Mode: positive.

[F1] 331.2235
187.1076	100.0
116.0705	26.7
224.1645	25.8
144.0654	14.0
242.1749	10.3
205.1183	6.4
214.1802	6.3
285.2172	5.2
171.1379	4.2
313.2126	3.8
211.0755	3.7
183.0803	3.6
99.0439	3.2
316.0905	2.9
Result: Tentative formulas, best first: C16H31N2O5+, score 0.76. If right, neutral C16H30N2O5, [M+H]+. Under C16H31N2O5+: fragment formulas: 285.2172 C15H29N2O3+, 242.1749 C13H24NO3+, 224.1645 C13H22NO2+, 214.1802 C12H24NO2+, 205.1183 C8H17N2O4+, 187.1076 C8H15N2O3+, 171.1379 C10H19O2+, 144.0654 C6H10NO3+, 116.0705 C5H10NO2+. It comes off at 220 s.

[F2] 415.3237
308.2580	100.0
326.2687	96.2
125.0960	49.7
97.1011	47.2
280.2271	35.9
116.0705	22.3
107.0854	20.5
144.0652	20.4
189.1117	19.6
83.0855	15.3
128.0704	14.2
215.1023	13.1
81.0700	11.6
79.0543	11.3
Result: Small ions: 144.0652 C6H10NO3+, 128.0704 C6H10NO2+, 116.0705 C5H10NO2+, 107.0854 C8H11+, 97.1011 C7H13+, 83.0855 C6H11+, 81.0700 C6H9+, 79.0543 C6H7+. It comes off at 302 s.

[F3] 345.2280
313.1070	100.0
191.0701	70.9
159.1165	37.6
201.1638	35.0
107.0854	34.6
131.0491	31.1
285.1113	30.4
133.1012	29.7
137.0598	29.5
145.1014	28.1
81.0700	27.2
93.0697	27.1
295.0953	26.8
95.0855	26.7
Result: Tentative composition C18H33O6+. This scan alone may not settle the call. Confidence 0.77. It comes off at 236 s.
Peaks:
  81.0700 = C6H9+
  93.0697 = C7H9+
  95.0855 = C7H11+
  107.0854 = C8H11+
  131.0491 = C9H7O+
  133.1012 = C10H13+
  137.0598 = C8H9O2+
  145.1014 = C11H13+
  159.1165 = C12H15+
  201.1638 = C15H21+

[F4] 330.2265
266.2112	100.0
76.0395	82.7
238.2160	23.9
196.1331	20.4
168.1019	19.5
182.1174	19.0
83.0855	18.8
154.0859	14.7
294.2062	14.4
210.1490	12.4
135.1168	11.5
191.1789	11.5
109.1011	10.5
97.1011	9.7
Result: A weak lead: FA 15:1;O2 amide of glycine, C17H31NO5, [M+H]+. Confidence 0.50. It comes off at 309 s.
Peaks:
  76.0395 = C2H6NO2+
  83.0855 = C6H11+
  97.1011 = C7H13+
  109.1011 = C8H13+
  135.1168 = C10H15+
  154.0859 = C8H12NO2+
  168.1019 = C9H14NO2+
  182.1174 = C10H16NO2+
  191.1789 = C14H23+
  196.1331 = C11H18NO2+
  210.1490 = C12H20NO2+
  238.2160 = C15H28NO+
  266.2112 = C16H28NO2+
  294.2062 = C17H28NO3+

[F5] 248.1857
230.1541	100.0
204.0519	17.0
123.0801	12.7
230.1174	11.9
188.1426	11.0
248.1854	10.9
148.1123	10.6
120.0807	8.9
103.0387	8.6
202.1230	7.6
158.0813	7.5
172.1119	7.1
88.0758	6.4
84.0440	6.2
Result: Tentative composition C12H26NO4+. This scan alone may not settle the call. It comes off at 48 s.

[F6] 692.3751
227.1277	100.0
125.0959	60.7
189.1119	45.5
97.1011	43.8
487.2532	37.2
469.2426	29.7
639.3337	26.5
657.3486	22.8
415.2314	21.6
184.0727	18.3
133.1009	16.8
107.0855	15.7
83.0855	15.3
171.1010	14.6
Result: Small ions: 133.1009 C10H13+, 107.0855 C8H11+, 97.1011 C7H13+, 83.0855 C6H11+. Tentative formulas, best first: C35H54N3O11+, score 0.17. It comes off at 301 s.

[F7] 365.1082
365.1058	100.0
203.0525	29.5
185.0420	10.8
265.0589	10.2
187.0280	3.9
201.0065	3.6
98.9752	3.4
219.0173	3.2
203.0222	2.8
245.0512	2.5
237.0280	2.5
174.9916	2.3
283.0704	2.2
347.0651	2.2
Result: Tentative formulas, best first: C11H23N2NaO8P+, score 0.11. It comes off at 24 s.

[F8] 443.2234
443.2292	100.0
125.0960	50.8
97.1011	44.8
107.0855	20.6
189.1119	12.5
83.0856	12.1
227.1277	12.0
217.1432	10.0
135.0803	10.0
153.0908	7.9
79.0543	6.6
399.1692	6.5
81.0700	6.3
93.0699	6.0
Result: Small ions: 107.0855 C8H11+, 97.1011 C7H13+, 93.0699 C7H9+, 83.0856 C6H11+, 81.0700 C6H9+, 79.0543 C6H7+. It comes off at 308 s.

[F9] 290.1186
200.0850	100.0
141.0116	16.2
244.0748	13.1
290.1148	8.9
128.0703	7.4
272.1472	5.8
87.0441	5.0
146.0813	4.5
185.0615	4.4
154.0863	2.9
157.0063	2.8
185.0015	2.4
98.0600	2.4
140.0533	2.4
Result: Small ions: 128.0703 C6H10NO2+, 87.0441 C4H7O2+. It comes off at 27 s.

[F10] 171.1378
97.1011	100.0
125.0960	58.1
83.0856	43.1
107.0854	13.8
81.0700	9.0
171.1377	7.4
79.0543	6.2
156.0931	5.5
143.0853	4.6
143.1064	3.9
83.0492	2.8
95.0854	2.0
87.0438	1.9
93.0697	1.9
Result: A weak lead: FA 8:1 ethyl ester, C10H18O2, [M+H]+. Confidence 0.70. It comes off at 260 s.
Peaks:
  79.0543 = C6H7+
  81.0700 = C6H9+
  83.0856 = C6H11+
  97.1011 = C7H13+
  107.0854 = C8H11+
  171.1377 = C10H19O2+ precursor

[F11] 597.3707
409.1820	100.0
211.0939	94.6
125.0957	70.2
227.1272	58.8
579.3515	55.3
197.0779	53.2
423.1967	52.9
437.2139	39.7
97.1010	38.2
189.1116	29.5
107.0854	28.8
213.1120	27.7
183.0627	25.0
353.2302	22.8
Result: Small ions: 107.0854 C8H11+, 97.1010 C7H13+. It comes off at 292 s.

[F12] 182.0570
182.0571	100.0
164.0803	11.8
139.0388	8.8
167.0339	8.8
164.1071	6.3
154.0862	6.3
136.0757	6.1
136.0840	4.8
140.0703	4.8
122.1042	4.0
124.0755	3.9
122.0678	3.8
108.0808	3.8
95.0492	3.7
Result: Small ions: 139.0388 C7H7O3+. It comes off at 131 s.

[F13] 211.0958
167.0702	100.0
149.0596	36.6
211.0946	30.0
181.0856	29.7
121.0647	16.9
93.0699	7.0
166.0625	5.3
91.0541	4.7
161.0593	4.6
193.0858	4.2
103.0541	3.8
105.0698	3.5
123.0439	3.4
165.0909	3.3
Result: Tentative composition C11H15O4+. This scan alone may not settle the call. Confidence 0.82. It comes off at 47 s.
Peaks:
  91.0541 = C7H7+
  93.0699 = C7H9+
  121.0647 = C8H9O+
  149.0596 = C9H9O2+
  161.0593 = C10H9O2+
  167.0702 = C9H11O3+
  181.0856 = C10H13O3+
  193.0858 = C11H13O3+
  211.0946 = C11H15O4+ precursor

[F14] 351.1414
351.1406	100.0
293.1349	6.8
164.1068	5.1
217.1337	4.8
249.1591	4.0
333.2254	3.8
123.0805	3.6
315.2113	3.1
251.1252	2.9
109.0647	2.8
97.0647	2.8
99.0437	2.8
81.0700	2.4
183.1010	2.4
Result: Tentative composition C16H24NaO7+. This scan alone may not settle the call. Confidence 0.79. It comes off at 152 s.
Peaks:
  81.0700 = C6H9+
  97.0647 = C6H9O+
  99.0437 = C5H7O2+
  109.0647 = C7H9O+
  183.1010 = C10H15O3+
  251.1252 = C12H20NaO4+
  293.1349 = C14H22NaO5+
  351.1406 = C16H24NaO7+ precursor

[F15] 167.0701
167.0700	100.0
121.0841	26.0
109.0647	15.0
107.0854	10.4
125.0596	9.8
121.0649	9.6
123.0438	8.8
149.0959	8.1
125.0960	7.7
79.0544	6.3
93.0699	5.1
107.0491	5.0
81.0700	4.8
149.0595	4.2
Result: Neutral losses: C2H2O to 125.0596, CH2O2 to 121.0649, C2H4O2 to 107.0491, C2H2O3 to 93.0699. Small ions: 125.0596 C7H9O2+, 123.0438 C7H7O2+, 121.0649 C8H9O+, 109.0647 C7H9O+, 107.0854 C8H11+, 107.0491 C7H7O+, 93.0699 C7H9+, 81.0700 C6H9+, 79.0544 C6H7+. It comes off at 30 s.

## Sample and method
Study organism: Homo sapiens
Mass spectrometer: Q Exactive
Study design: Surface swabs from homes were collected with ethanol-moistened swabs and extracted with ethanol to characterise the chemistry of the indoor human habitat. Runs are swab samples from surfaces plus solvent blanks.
Sample metadata: setting: house; material: surface swab; extract: ethanol
Study: Homechem LCMS data
MassIVE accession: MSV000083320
